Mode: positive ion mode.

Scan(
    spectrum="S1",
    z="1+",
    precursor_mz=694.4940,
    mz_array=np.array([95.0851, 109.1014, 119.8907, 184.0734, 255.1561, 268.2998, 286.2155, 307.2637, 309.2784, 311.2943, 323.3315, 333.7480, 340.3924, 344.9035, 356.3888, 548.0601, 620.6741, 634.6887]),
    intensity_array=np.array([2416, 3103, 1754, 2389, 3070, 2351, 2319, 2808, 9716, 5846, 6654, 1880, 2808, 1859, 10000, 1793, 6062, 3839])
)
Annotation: By mass alone: 109.1014 C8H13+, 95.0851 C7H11+. Retention time: 62.4 min.

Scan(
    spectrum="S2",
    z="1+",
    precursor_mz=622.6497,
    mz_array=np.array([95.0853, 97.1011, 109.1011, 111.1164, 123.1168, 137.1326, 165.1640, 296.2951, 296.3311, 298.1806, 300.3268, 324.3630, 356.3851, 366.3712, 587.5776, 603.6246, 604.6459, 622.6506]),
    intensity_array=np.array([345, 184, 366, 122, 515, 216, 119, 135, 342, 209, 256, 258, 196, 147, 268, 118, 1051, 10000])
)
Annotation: Fragment formulas: 123.1168 C9H15+, 109.1011 C8H13+, 95.0853 C7H11+. Likely formula C41H83NO2 ([M+H]+, ion C41H84NO2+). (p = 0.72). Retention time: 61.4 min.

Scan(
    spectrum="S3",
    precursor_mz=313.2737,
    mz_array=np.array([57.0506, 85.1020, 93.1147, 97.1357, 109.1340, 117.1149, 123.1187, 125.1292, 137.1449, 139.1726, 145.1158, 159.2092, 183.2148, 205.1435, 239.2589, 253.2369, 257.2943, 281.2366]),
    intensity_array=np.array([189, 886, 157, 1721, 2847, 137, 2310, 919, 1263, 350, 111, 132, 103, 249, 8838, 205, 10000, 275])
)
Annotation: Composition C19H37O3+; not identified further. This scan alone may not settle the call. Some main peaks are unassigned, so the spectrum may be mixed. Retention time: 61.9 min.

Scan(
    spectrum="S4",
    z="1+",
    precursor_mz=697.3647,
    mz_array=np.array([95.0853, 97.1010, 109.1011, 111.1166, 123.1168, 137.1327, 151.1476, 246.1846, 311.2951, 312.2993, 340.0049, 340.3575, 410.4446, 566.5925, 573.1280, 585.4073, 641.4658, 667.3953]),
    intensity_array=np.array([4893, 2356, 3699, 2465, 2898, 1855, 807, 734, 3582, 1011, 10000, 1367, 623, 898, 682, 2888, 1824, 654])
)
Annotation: By mass alone: 123.1168 C9H15+, 111.1166 C8H15+, 109.1011 C8H13+, 97.1010 C7H13+, 95.0853 C7H11+. Retention time: 61.8 min.

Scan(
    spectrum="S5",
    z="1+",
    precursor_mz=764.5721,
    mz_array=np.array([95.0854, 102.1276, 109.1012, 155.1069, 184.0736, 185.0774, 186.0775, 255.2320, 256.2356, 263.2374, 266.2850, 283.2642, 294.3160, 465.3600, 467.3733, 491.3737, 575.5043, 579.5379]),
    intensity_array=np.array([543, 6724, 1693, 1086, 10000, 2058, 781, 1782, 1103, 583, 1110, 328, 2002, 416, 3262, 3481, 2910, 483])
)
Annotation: By mass alone: 155.1069 C9H15O2+, 109.1012 C8H13+, 102.1276 C6H16N+, 95.0854 C7H11+. Retention time: 62.3 min.

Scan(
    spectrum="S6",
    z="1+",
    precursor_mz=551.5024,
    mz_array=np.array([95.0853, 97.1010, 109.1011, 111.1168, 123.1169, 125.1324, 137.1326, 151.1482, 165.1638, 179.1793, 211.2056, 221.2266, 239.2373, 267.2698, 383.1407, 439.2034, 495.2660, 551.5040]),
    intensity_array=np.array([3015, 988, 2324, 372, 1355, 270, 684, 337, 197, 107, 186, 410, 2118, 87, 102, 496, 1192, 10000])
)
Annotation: Composition C35H67O4+; not identified further. Likely class: Glycerolipids. (p = 1.00). Retention time: 61.8 min.

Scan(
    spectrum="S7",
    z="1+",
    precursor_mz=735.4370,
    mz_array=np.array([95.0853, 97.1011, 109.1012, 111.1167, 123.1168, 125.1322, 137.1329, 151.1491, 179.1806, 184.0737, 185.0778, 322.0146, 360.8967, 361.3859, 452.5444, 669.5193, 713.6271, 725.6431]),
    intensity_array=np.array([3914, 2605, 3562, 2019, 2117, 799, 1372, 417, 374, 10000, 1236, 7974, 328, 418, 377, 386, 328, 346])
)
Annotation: By mass alone: 123.1168 C9H15+, 111.1167 C8H15+, 109.1012 C8H13+, 97.1011 C7H13+, 95.0853 C7H11+. Retention time: 61.6 min.

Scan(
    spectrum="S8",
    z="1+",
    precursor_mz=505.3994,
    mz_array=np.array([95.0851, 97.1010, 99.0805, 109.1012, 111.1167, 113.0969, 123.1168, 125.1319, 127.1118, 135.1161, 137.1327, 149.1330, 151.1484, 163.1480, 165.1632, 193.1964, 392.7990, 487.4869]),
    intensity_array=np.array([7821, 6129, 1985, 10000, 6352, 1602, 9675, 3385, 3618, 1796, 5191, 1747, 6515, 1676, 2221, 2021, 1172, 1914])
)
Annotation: By mass alone: 151.1484 C11H19+, 123.1168 C9H15+, 111.1167 C8H15+, 109.1012 C8H13+, 95.0851 C7H11+. Retention time: 61.5 min.

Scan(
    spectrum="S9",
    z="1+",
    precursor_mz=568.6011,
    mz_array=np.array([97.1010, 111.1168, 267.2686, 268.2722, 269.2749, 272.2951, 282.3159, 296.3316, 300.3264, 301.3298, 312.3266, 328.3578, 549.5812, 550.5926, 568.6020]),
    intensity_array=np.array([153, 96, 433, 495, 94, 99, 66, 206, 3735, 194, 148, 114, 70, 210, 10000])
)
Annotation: Candidate ion formulas, none certain: C37H78NO2+ (score 0.90, explains 76%). If right, neutral C37H77NO2, [M+H]+. If C37H78NO2+: fragment formulas: 300.3264 C19H42NO+, 267.2686 C18H35O+. Retention time: 61.8 min.

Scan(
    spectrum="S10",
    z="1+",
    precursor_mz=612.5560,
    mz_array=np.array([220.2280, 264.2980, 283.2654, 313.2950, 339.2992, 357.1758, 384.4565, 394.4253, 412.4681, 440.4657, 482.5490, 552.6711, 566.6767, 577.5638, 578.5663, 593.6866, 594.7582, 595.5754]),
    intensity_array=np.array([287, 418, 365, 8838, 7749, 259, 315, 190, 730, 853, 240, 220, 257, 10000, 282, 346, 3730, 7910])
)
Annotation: Reads as inorganic or metal-containing ion. (p = 0.80). Retention time: 62.0 min.

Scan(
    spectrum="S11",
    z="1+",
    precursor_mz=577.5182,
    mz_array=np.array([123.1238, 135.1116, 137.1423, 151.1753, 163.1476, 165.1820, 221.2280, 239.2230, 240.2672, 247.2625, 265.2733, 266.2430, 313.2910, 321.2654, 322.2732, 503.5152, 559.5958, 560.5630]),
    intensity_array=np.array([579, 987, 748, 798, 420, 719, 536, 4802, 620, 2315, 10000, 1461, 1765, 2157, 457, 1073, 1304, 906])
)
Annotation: Composition C37H69O4+; not identified further. This scan alone may not settle the call. Retention time: 62.1 min.

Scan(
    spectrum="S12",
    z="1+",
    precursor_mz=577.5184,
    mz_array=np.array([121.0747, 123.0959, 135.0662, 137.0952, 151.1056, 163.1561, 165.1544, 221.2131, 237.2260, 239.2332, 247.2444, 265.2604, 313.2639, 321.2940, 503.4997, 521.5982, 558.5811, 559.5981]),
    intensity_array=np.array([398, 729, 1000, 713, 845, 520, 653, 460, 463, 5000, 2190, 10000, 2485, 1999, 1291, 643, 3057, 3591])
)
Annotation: Fragments: 137.0952 C9H13O+, 135.0662 C5H11O4+. Best ion formula, uncertain: C37H69O4+. Retention time: 62.2 min.

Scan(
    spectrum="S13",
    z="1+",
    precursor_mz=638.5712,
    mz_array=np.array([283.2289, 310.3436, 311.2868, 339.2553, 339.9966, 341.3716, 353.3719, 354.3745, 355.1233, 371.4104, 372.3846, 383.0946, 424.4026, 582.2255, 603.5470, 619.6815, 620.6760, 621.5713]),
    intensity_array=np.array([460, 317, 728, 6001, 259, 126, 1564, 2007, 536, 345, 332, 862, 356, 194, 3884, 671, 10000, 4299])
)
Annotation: Best ion formula, uncertain: C39H76NO5+. Some main peaks are unassigned, so the spectrum may be mixed. Retention time: 62.3 min.

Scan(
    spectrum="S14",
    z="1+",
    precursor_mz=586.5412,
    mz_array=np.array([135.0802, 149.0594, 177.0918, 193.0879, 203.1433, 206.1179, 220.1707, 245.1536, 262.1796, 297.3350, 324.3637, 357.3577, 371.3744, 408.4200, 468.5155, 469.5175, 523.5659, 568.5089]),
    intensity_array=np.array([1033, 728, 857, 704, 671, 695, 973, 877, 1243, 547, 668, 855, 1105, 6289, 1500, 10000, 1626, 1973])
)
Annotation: Best ion formula, uncertain: C35H72NO5+. This scan alone may not settle the call. Retention time: 61.7 min.

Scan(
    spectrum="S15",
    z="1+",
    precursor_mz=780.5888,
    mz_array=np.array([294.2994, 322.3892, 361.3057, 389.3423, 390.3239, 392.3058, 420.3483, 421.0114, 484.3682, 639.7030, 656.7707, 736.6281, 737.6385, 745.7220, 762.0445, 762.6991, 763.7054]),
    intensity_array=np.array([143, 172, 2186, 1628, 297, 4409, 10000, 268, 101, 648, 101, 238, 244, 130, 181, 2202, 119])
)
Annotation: Composition C45H83NO7P+; not identified further. This scan alone may not settle the call. (p = 0.98). Retention time: 61.9 min.

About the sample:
Organism or sample type: Homo sapiens
Mass spectrometer: LTQ Orbitrap Velos
Study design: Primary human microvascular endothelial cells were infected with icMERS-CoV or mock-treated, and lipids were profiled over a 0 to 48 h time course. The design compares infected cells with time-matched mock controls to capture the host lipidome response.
Sample: extract: MPLEx chloroform phase (lipids); method: lipidomics, positive mode, HSS T3 column, LTQ Orbitrap Velos; treatment: icMERS-CoV infection; material: primary human microvascular endothelial cells; time: 36 h
Title: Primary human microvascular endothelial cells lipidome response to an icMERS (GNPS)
